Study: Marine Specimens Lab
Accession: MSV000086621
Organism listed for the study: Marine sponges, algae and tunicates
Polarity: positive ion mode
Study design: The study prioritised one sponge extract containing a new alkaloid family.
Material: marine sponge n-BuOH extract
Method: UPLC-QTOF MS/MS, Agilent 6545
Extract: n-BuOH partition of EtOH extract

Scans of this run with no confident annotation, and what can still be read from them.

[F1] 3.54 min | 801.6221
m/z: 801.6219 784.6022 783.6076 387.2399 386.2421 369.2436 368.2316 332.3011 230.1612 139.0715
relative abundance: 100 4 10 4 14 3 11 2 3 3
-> Tentative composition C45H81N6O6+. Estimated probability 0.57.
Chance of each structure for C45H80N6O6 [M+H]+: crambescidin 800, CCC1C=CCCC2(CC3CCC4C(C(=O)OCCCCCCCCCCCCCCCC(=O)N(CCCN)CC(O)CCN)C5(CCCC(C)O5)NC(=N2)N34)O1 38% | CCC1C=CCCC2(CC3CCC4C(C(=O)OCCCCCCCCCCCCCC(O)CC(=O)N(CCCN)CCCCN)C5(CCCC(C)O5)N=C(N2)N34)O1 7% | none of these 55%
Peak assignments: 801.6219 = C45H81N6O6+ precursor | 783.6076 = C45H79N6O5+ | 332.3011 = C16H38N5O2+ | 230.1612 = C9H20N5O2+

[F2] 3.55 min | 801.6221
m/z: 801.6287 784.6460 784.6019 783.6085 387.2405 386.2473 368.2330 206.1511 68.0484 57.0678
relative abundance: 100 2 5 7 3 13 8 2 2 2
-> Losses from the precursor: NH3 to 784.6019, H2O to 783.6085.

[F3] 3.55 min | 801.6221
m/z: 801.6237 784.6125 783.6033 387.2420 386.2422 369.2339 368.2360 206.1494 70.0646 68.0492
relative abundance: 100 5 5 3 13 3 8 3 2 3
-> Tentative composition C45H81N6O6+. Estimated probability 0.57.
Chance of each structure for C45H80N6O6 [M+H]+: crambescidin 800, CCC1C=CCCC2(CC3CCC4C(C(=O)OCCCCCCCCCCCCCCCC(=O)N(CCCN)CC(O)CCN)C5(CCCC(C)O5)NC(=N2)N34)O1 45% | none of these 55%
Peak assignments: 801.6237 = C45H81N6O6+ precursor | 783.6033 = C45H79N6O5+ | 369.2339 = C26H29N2+ | 206.1494 = C8H20N3O3+ | 70.0646 = C4H8N+ | 68.0492 = C4H6N+

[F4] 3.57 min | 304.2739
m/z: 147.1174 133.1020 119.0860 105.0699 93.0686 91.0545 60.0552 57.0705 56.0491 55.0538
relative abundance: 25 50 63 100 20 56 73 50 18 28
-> C19H34N3+; most likely C19H33N3 as [M+H]+. No structure assigned. Estimated probability 0.86.
Peak assignments: 147.1174 = C11H15+ | 133.1020 = C10H13+ | 119.0860 = C9H11+ | 105.0699 = C8H9+ | 93.0686 = C7H9+ | 91.0545 = C7H7+ | 57.0705 = C4H9+ | 56.0491 = C3H6N+ | 55.0538 = C4H7+

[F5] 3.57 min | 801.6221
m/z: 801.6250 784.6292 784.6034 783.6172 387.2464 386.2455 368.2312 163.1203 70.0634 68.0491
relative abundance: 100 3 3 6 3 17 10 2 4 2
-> [M+H]+ of C45H80N6O6; a weak lead is crambescidin 800, CCC1C=CCCC2(CC3CCC4C(C(=O)OCCCCCCCCCCCCCCCC(=O)N(CCCN)CC(O)CCN)C5(CCCC(C)O5)NC(=N2)N34)O1 or something close to it. Estimated probability 0.69.
Chance of each structure for C45H80N6O6 [M+H]+: crambescidin 800, CCC1C=CCCC2(CC3CCC4C(C(=O)OCCCCCCCCCCCCCCCC(=O)N(CCCN)CC(O)CCN)C5(CCCC(C)O5)NC(=N2)N34)O1 69% | none of these 31%
Peak assignments: 801.6250 = C45H81N6O6+ precursor | 68.0491 = C4H6N+

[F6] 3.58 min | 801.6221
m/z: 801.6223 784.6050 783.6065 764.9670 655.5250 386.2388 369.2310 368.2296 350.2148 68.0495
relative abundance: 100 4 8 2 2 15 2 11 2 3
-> C45H81N6O6+; most likely C45H80N6O6 as [M+H]+. No structure assigned. Estimated probability 0.74.
Chance of each structure for C45H80N6O6 [M+H]+: crambescidin 800, CCC1C=CCCC2(CC3CCC4C(C(=O)OCCCCCCCCCCCCCCCC(=O)N(CCCN)CC(O)CCN)C5(CCCC(C)O5)NC(=N2)N34)O1 38% | CCC1C=CCCC2(CC3CCC4C(C(=O)OCCCCCCCCCCCCCC(O)CC(=O)N(CCCN)CCCCN)C5(CCCC(C)O5)N=C(N2)N34)O1 17% | CCC1C=CCCC2(CC3CCC4C(C(=O)OCCCCCCCCCCCCCCCC(=O)N(CCCN)CC(O)CCN)=C(CCCC(C)O)NC(=N2)N34)O1 6% | CCC1C=CCCC2(CC3CCC4=C(C(=O)OCCCCCCCCCCCCCCCC(=O)N(CCCN)CC(O)CCN)C(CCCC(C)O)=NC(N2)N43)O1 4% | none of these 35%
Peak assignments: 801.6223 = C45H81N6O6+ precursor | 783.6065 = C45H79N6O5+ | 386.2388 = C17H32N5O5+ | 68.0495 = C4H6N+

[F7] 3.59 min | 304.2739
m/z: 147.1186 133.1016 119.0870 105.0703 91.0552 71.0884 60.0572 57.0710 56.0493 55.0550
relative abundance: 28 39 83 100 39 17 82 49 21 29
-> C19H34N3+; most likely C19H33N3 as [M+H]+. No structure assigned. Estimated probability 0.86.
Peak assignments: 133.1016 = C10H13+ | 105.0703 = C8H9+ | 91.0552 = C7H7+ | 57.0710 = C4H9+ | 56.0493 = C3H6N+ | 55.0550 = C4H7+

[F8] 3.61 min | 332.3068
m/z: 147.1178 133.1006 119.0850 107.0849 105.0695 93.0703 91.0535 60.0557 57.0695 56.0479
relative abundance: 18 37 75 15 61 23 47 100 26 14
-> By mass alone: 93.0703 C7H9+, 57.0695 C4H9+, 56.0479 C3H6N+.

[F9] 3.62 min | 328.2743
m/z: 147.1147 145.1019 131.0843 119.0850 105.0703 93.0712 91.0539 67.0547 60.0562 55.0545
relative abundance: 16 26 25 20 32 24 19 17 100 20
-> Tentative composition C21H34N3+. Estimated probability 0.52.
Peak assignments: 145.1019 = C11H13+ | 131.0843 = C10H11+ | 119.0850 = C9H11+ | 105.0703 = C8H9+ | 93.0712 = C7H9+ | 91.0539 = C7H7+ | 67.0547 = C5H7+ | 55.0545 = C4H7+

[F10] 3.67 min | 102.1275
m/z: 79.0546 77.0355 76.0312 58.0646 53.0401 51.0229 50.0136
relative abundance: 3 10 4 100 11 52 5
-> C6H16N+; most likely C6H15N as [M+H]+. No structure assigned. Class: Organonitrogen compounds. Estimated probability 0.87.
Chance of each structure: Triethylamine, CCN(CC)CC as [M+H]+ 41% | trimethyl(propyl)azanium, CCC[N+](C)(C)C as [M]+ 6% | N,N-dimethylbutylamine, CCCCN(C)C as [M+H]+ 5% | hexylamine, CCCCCCN as [M+H]+ 3% | none of these 45%
Peak assignments: 58.0646 = C3H8N+

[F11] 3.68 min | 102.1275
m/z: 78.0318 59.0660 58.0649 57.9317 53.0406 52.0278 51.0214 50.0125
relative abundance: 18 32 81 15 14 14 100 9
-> The ion is C6H16N+. A better scan would help confirm this. Some main peaks are unassigned, so the spectrum may be mixed.

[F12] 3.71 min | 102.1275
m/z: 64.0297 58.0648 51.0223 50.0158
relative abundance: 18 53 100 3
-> C6H16N+; most likely C6H15N as [M+H]+. No structure assigned.

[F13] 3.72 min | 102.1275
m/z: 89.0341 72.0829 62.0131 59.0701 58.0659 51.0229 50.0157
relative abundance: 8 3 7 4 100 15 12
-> Likely Triethylamine, CCN(CC)CC (C6H15N, [M+H]+). Class: Organonitrogen compounds. Estimated probability 0.75.
Chance of each structure for C6H15N [M+H]+: Triethylamine, CCN(CC)CC 75% | none of these 25%
Peak assignments: 58.0659 = C3H8N+

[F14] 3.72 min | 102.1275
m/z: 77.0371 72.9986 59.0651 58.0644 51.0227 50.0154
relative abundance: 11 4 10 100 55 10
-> C6H16N+; most likely C6H15N as [M+H]+. No structure assigned. Class: Organonitrogen compounds. Estimated probability 0.87.
Chance of each structure: Triethylamine, CCN(CC)CC as [M+H]+ 41% | trimethyl(propyl)azanium, CCC[N+](C)(C)C as [M]+ 6% | N,N-dimethylbutylamine, CCCCN(C)C as [M+H]+ 5% | hexylamine, CCCCCCN as [M+H]+ 3% | none of these 45%
Peak assignments: 58.0644 = C3H8N+

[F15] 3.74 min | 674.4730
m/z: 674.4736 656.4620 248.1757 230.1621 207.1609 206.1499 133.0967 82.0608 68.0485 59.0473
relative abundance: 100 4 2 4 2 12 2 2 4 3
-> Losses from the precursor: H2O to 656.4620. Candidate ion formulas, none certain: C38H64N3O7+ (score 0.25, explains 83%).

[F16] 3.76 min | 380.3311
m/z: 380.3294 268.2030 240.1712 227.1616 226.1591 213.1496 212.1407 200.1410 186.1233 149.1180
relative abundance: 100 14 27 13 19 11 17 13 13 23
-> Unassigned.

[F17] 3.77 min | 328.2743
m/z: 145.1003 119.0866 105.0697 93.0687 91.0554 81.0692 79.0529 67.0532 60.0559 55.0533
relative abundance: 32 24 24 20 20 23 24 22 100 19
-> Tentative composition C21H34N3+. Estimated probability 0.52.
Peak assignments: 145.1003 = C11H13+ | 119.0866 = C9H11+ | 105.0697 = C8H9+ | 93.0687 = C7H9+ | 91.0554 = C7H7+ | 81.0692 = C6H9+ | 79.0529 = C6H7+ | 67.0532 = C5H7+ | 55.0533 = C4H7+

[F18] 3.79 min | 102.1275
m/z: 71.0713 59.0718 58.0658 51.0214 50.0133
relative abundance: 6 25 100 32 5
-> Likely Triethylamine, CCN(CC)CC (C6H15N, [M+H]+). Class: Organonitrogen compounds. Estimated probability 0.76.
Chance of each structure for C6H15N [M+H]+: Triethylamine, CCN(CC)CC 76% | none of these 24%
Peak assignments: 58.0658 = C3H8N+

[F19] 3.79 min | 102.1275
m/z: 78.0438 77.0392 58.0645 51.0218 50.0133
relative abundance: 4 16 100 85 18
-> C6H16N+; most likely C6H15N as [M+H]+. No structure assigned.

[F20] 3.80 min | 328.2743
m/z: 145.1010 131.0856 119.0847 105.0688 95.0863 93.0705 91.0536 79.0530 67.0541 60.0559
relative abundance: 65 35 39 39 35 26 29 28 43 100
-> Tentative composition C21H34N3+. Estimated probability 0.52.
Peak assignments: 145.1010 = C11H13+ | 131.0856 = C10H11+ | 119.0847 = C9H11+ | 105.0688 = C8H9+ | 95.0863 = C7H11+ | 93.0705 = C7H9+ | 91.0536 = C7H7+ | 79.0530 = C6H7+ | 67.0541 = C5H7+

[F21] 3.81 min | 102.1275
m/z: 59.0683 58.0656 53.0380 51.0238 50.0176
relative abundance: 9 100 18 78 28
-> Likely Triethylamine, CCN(CC)CC (C6H15N, [M+H]+).

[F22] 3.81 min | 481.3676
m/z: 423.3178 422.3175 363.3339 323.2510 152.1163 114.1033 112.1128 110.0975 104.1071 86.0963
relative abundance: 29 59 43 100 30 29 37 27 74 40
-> By mass alone: 112.1128 C7H14N+, 110.0975 C7H12N+, 104.1071 C5H14NO+, 86.0963 C5H12N+. Possible markers: 104.1071 (choline).

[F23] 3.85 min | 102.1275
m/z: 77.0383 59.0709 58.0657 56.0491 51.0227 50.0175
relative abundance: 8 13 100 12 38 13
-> Likely Triethylamine, CCN(CC)CC (C6H15N, [M+H]+). Class: Organonitrogen compounds. Estimated probability 0.75.
Chance of each structure for C6H15N [M+H]+: Triethylamine, CCN(CC)CC 75% | none of these 25%
Peak assignments: 58.0657 = C3H8N+

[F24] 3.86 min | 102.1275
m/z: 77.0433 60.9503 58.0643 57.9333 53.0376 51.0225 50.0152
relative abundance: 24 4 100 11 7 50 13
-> C6H16N+; most likely C6H15N as [M+H]+. No structure assigned. Class: Organonitrogen compounds. Estimated probability 0.84.
Chance of each structure: Triethylamine, CCN(CC)CC as [M+H]+ 41% | trimethyl(propyl)azanium, CCC[N+](C)(C)C as [M]+ 6% | N,N-dimethylbutylamine, CCCCN(C)C as [M+H]+ 5% | hexylamine, CCCCCCN as [M+H]+ 3% | none of these 45%
Peak assignments: 58.0643 = C3H8N+

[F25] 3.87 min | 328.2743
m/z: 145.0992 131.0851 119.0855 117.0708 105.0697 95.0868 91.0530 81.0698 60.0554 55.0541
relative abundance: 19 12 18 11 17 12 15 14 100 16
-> Tentative composition C21H34N3+. Estimated probability 0.52.
Peak assignments: 131.0851 = C10H11+ | 119.0855 = C9H11+ | 117.0708 = C9H9+ | 105.0697 = C8H9+ | 95.0868 = C7H11+ | 91.0530 = C7H7+ | 81.0698 = C6H9+ | 55.0541 = C4H7+

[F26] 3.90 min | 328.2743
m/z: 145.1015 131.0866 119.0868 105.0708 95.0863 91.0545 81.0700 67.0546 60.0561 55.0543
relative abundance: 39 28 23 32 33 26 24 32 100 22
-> Tentative composition C21H34N3+. Estimated probability 0.52.
Peak assignments: 145.1015 = C11H13+ | 131.0866 = C10H11+ | 119.0868 = C9H11+ | 105.0708 = C8H9+ | 95.0863 = C7H11+ | 91.0545 = C7H7+ | 81.0700 = C6H9+ | 67.0546 = C5H7+ | 55.0543 = C4H7+

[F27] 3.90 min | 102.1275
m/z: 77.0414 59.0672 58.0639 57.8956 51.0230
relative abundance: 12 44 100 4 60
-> C6H16N+; most likely C6H15N as [M+H]+. No structure assigned.

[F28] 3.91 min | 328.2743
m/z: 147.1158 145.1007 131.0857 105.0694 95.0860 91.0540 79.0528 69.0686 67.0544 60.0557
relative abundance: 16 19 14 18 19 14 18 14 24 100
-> Tentative composition C21H34N3+. Estimated probability 0.52.
Peak assignments: 147.1158 = C11H15+ | 145.1007 = C11H13+ | 131.0857 = C10H11+ | 105.0694 = C8H9+ | 95.0860 = C7H11+ | 91.0540 = C7H7+ | 79.0528 = C6H7+ | 69.0686 = C5H9+ | 67.0544 = C5H7+

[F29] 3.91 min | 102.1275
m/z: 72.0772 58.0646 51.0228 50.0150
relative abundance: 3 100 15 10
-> Likely Triethylamine, CCN(CC)CC (C6H15N, [M+H]+). Class: Organonitrogen compounds. Estimated probability 0.76.
Chance of each structure for C6H15N [M+H]+: Triethylamine, CCN(CC)CC 76% | none of these 24%
Peak assignments: 58.0646 = C3H8N+

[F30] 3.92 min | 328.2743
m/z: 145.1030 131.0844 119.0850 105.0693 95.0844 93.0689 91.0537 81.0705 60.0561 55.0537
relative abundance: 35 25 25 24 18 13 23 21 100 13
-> Tentative composition C21H34N3+. Estimated probability 0.52.
Peak assignments: 131.0844 = C10H11+ | 119.0850 = C9H11+ | 105.0693 = C8H9+ | 95.0844 = C7H11+ | 93.0689 = C7H9+ | 91.0537 = C7H7+ | 81.0705 = C6H9+ | 55.0537 = C4H7+

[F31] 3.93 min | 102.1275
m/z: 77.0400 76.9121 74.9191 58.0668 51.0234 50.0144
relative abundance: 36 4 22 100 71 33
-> The ion is C6H16N+. A better scan would help confirm this. Some main peaks are unassigned, so the spectrum may be mixed.

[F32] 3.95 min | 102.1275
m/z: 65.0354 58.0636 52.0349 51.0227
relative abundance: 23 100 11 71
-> C6H16N+; most likely C6H15N as [M+H]+. No structure assigned.

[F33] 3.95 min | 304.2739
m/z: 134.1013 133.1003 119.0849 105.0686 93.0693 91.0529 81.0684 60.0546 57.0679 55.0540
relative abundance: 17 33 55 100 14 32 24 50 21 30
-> C19H34N3+; most likely C19H33N3 as [M+H]+. No structure assigned. Estimated probability 0.86.
Peak assignments: 133.1003 = C10H13+ | 119.0849 = C9H11+ | 105.0686 = C8H9+ | 93.0693 = C7H9+ | 91.0529 = C7H7+ | 81.0684 = C6H9+ | 55.0540 = C4H7+

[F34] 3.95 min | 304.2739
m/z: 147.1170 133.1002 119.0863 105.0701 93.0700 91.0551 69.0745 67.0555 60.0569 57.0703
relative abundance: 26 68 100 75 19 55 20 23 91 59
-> C19H34N3+; most likely C19H33N3 as [M+H]+. No structure assigned. Estimated probability 0.85.
Peak assignments: 147.1170 = C11H15+ | 133.1002 = C10H13+ | 119.0863 = C9H11+ | 105.0701 = C8H9+ | 93.0700 = C7H9+ | 91.0551 = C7H7+ | 67.0555 = C5H7+ | 57.0703 = C4H9+
